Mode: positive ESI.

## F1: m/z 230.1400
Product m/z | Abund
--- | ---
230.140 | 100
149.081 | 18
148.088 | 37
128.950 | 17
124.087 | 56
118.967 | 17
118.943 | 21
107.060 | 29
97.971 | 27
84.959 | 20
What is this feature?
Best ion formula, uncertain: C12H16N5+. A better scan would help confirm this. Observed at 736 s.

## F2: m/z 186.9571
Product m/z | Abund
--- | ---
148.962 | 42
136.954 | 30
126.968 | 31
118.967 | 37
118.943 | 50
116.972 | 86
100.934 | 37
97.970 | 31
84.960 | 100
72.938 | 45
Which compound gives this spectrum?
Likely inorganic or metal-containing ion. Estimated probability 0.80. Observed at 739 s.

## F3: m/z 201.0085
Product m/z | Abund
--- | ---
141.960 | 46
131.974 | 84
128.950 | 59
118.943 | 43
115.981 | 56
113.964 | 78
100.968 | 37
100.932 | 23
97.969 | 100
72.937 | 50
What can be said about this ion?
Likely inorganic or metal-containing ion. Estimated probability 0.80. Observed at 740 s.

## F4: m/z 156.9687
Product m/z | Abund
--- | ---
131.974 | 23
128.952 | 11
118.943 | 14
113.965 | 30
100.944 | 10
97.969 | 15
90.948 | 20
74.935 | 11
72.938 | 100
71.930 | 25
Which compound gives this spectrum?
Likely inorganic or metal-containing ion. Estimated probability 0.80. Observed at 749 s.

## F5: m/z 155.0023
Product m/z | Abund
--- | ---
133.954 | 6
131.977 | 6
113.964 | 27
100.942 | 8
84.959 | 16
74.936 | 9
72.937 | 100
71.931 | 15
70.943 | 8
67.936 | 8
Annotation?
Likely inorganic or metal-containing ion. Estimated probability 0.80. Observed at 750 s.

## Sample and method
MS platform: maXis
Run type: blank
Method: C18 positive ESI maXis
Data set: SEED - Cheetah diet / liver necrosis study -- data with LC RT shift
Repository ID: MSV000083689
